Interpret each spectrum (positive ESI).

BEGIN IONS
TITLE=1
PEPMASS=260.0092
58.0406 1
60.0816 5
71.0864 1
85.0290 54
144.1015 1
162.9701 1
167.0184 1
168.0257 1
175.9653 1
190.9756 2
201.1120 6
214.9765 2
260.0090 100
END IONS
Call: Small ions: 85.0290 C4H5O2+. Retention time: 5.3 min.

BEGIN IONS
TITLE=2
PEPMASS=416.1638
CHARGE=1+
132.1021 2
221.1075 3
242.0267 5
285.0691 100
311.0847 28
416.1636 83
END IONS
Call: C21H26N3O4S+; most likely C21H25N3O4S as [M+H]+. No structure assigned. Retention time: 5.5 min.

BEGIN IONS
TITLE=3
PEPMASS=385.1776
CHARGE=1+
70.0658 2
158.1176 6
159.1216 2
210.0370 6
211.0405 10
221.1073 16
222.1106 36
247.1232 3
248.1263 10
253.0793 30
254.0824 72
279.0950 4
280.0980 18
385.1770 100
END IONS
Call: Ion formula probably C21H26N3O2S+. What was isolated is the M+1 isotope of that ion. Retention time: 5.5 min.

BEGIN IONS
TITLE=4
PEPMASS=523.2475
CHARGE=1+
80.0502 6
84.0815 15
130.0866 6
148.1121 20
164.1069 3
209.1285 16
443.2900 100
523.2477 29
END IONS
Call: Ion formula probably C26H39N2O7S+. Retention time: 5.6 min.

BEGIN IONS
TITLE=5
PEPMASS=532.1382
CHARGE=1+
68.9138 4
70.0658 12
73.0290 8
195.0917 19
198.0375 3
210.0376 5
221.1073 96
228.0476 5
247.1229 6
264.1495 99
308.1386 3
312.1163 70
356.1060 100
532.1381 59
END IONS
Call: Small ions: 73.0290 C3H5O2+, 70.0658 C4H8N+. Retention time: 5.6 min.

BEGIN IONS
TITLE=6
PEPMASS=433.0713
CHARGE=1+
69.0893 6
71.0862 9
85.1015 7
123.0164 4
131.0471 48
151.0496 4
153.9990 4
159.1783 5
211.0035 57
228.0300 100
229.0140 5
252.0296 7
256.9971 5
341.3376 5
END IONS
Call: Small ions: 85.1015 C6H13+, 71.0862 C5H11+. Retention time: 5.7 min.

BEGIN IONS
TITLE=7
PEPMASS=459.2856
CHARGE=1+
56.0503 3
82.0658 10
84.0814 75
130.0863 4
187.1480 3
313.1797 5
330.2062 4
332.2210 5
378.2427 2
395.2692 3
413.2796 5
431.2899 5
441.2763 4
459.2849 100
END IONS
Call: Small ions: 130.0863 C6H12NO2+, 84.0814 C5H10N+, 82.0658 C5H8N+. Retention time: 5.7 min.

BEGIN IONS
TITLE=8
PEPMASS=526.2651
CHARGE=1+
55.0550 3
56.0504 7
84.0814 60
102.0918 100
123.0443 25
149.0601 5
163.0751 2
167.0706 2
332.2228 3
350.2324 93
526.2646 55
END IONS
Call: Ion formula probably C26H40NO10+. The call may need more than this one scan. (p = 0.65). Retention time: 5.8 min.
Annotated peaks: 526.2646 precursor; 149.0601 C9H9O2+; 123.0443 C7H7O2+

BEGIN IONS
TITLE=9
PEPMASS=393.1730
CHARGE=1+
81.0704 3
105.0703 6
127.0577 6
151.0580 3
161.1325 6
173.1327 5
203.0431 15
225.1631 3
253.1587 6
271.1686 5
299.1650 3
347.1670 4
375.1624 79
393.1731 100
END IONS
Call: Small ions: 173.1327 C13H17+, 161.1325 C12H17+, 105.0703 C8H9+. Retention time: 6.1 min.

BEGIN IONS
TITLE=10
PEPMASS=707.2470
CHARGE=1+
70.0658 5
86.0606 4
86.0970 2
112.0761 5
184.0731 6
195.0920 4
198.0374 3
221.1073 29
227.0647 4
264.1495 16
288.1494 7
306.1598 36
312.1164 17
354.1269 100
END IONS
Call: C38H39N6O4S2+; most likely C19H19N3O2S as [2M+H]+. No structure assigned. This ion alone may not settle the call. (p = 0.85). Retention time: 6.2 min.
Annotated peaks: 312.1164 C9H22N5O3S2+; 288.1494 C11H22N5O2S+; 264.1495 C9H22N5O2S+; 184.0731 C7H10N3O3+; 112.0761 C6H10NO+; 70.0658 C4H8N+

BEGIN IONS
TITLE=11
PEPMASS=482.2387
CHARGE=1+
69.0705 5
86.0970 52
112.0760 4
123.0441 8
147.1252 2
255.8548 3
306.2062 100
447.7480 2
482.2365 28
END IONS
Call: Ion formula probably C24H36NO9+. Retention time: 6.3 min.

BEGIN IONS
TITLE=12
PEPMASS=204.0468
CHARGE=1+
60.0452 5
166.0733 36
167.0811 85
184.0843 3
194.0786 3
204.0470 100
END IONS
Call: Small ions: 60.0452 C2H6NO+. Retention time: 6.4 min.

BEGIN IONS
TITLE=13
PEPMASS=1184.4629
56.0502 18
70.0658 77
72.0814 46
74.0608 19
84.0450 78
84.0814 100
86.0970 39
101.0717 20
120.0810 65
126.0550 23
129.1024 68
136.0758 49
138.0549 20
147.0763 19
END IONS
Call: Small ions: 136.0758 C8H10NO+, 129.1024 C6H13N2O+, 126.0550 C6H8NO2+, 120.0810 C8H10N+, 101.0717 C4H9N2O+, 86.0970 C5H12N+, 84.0814 C5H10N+, 84.0450 C4H6NO+, 74.0608 C3H8NO+, 72.0814 C4H10N+, 70.0658 C4H8N+, 56.0502 C3H6N+. Retention time: 6.4 min.

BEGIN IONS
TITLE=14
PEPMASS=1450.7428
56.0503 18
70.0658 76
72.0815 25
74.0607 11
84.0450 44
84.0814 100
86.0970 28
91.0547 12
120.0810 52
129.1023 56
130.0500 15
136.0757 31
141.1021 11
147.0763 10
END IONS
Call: Small ions: 130.0500 C5H8NO3+, 129.1023 C6H13N2O+, 120.0810 C8H10N+, 91.0547 C7H7+, 86.0970 C5H12N+, 84.0814 C5H10N+, 84.0450 C4H6NO+, 74.0607 C3H8NO+, 72.0815 C4H10N+, 70.0658 C4H8N+. Retention time: 7.9 min.

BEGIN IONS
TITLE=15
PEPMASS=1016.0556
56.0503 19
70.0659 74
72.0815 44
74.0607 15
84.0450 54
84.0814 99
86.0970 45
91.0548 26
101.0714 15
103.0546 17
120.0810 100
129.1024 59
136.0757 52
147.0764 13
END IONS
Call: Small ions: 147.0764 C5H11N2O3+, 129.1024 C6H13N2O+, 120.0810 C8H10N+, 103.0546 C8H7+, 101.0714 C4H9N2O+, 91.0548 C7H7+, 86.0970 C5H12N+, 84.0814 C5H10N+, 84.0450 C4H6NO+, 74.0607 C3H8NO+, 72.0815 C4H10N+, 70.0659 C4H8N+. Retention time: 7.9 min.

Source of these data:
Sample origin: Homo sapiens
Study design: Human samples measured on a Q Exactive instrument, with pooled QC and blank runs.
Method: Q Exactive
Project: data grenoble-08-06-2020-blabla
MassIVE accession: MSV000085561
